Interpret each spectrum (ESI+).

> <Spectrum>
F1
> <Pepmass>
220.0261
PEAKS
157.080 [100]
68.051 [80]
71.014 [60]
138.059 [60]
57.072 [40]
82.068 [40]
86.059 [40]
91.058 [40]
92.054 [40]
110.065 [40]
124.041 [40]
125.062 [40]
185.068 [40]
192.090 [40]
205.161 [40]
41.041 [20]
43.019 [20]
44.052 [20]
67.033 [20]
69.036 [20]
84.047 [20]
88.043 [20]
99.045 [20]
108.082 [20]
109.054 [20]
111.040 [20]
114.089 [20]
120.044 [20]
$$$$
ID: Small ions: 86.059 C4H8NO+, 71.014 C3H3O2+. tR 1.7 min.

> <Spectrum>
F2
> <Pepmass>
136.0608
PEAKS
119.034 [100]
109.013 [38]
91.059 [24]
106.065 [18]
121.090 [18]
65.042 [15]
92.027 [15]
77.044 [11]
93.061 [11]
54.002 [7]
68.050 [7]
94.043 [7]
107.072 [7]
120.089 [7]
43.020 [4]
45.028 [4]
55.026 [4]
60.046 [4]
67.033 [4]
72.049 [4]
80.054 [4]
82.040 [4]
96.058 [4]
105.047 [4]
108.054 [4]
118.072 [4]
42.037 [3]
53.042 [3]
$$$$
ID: Composition C5H6N5+; not identified further. tR 1.7 min.

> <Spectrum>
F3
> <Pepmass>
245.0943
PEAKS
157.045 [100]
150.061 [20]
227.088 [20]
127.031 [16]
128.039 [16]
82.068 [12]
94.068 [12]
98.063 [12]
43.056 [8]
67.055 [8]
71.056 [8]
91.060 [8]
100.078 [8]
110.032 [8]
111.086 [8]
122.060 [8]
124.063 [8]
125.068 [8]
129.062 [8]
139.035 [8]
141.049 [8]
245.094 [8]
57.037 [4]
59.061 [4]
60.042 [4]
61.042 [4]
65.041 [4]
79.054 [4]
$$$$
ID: Mass differences fit H2O to 227.088. Candidate ion formulas, none certain: C10H17N2O3S+ (66% of fragment height). Top candidate: [M+H]+ of C10H16N2O3S. If C10H17N2O3S+: main product ions: 227.088 C10H15N2O2S+, 157.045 C6H9N2OS+, 150.061 C5H12NO2S+, 141.049 C6H9N2S+, 139.035 C6H7N2S+, 122.060 C7H8NO+, 100.078 C5H10NO+, 67.055 C5H7+. tR 1.7 min.

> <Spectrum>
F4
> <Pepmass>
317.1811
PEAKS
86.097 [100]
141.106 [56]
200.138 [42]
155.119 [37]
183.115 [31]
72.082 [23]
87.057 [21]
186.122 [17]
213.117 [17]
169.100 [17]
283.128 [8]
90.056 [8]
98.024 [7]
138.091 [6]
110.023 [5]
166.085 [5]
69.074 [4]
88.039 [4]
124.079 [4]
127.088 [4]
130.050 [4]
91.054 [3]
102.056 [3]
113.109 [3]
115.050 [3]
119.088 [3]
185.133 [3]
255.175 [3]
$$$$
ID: C13H25N4O5+; most likely C13H24N4O5 as [M+H]+. No structure assigned. A better scan would help confirm this. tR 1.7 min.
Possible structures for C13H24N4O5 [M+H]+ (probability): Asn-Ile-Ala, CCC(C)C(NC(=O)C(N)CC(N)=O)C(=O)NC(C)C(=O)O 19%; Asn-Leu-Ala, CC(C)CC(NC(=O)C(N)CC(N)=O)C(=O)NC(C)C(=O)O 5%; none of these 76%
Peaks: m/z 213.117 C12H13N4+; m/z 183.115 C9H15N2O2+; m/z 169.100 C8H13N2O2+; m/z 155.119 C8H15N2O+; m/z 98.024 C4H4NO2+; m/z 90.056 C3H8NO2+; m/z 87.057 C3H7N2O+; m/z 86.097 C5H12N+; m/z 72.082 C4H10N+

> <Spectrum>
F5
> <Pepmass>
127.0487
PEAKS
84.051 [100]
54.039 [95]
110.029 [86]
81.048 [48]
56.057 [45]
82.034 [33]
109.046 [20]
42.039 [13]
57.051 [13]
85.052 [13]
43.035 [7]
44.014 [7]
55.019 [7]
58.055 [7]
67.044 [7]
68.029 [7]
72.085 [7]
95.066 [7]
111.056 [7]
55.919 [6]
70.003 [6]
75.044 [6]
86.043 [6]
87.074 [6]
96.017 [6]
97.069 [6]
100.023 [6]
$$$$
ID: Ion formula probably C5H7N2O2+. This spectrum alone may not be enough to confirm it. Some main peaks are unassigned, so the spectrum may be mixed. tR 1.7 min.

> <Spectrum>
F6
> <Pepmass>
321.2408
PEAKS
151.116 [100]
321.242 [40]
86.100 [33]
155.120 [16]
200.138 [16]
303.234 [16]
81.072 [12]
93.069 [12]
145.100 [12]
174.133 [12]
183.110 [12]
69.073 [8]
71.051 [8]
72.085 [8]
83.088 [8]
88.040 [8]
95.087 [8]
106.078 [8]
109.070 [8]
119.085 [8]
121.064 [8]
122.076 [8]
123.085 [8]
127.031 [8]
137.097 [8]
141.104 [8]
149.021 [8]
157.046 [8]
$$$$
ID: Ion formula probably C20H33O3+. Some main peaks are unassigned, so the spectrum may be mixed. tR 1.7 min.

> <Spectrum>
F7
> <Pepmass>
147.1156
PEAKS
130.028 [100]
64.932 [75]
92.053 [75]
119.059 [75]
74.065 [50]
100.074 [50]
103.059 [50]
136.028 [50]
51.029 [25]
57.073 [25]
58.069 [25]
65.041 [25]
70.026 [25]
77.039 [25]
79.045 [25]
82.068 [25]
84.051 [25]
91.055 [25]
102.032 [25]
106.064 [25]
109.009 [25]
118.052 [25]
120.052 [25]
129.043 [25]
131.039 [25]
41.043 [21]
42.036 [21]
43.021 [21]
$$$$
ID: Mass differences fit C4H8 to 91.055. Small ions: 91.055 C7H7+. Commonly read as 91.055 (benzyl or tropylium), though other structures fit. tR 1.7 min.

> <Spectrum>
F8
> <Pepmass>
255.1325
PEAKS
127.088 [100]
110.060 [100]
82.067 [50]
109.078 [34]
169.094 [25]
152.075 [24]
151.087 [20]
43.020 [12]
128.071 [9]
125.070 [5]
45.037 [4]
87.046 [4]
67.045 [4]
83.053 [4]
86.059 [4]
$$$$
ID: Ion formula probably C12H19N2O4+. tR 1.7 min.
Peaks: m/z 151.087 C8H11N2O+; m/z 128.071 C6H10NO2+; m/z 127.088 C6H11N2O+; m/z 110.060 C6H8NO+; m/z 109.078 C6H9N2+; m/z 82.067 C5H8N+

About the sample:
Organism: Haliotis discus hannai
MS platform: ABI Sciex 5600 TripleTOF
Study design: Juvenile Pacific abalone were acclimated at 10 °C or 30 °C for 62 days, then exposed to acute 31 °C heat stress. Hepatopancreas metabolomes were compared before and after heat exposure to study metabolic adaptation to heat.
This injection: material: hepatopancreas; treatment: 31 °C acute heat for 3 hours; method: positive ion mode, HILIC; acclimation: 30 °C for 62 days; heat exposure: group H exposure to 31°C for 3hours
Project: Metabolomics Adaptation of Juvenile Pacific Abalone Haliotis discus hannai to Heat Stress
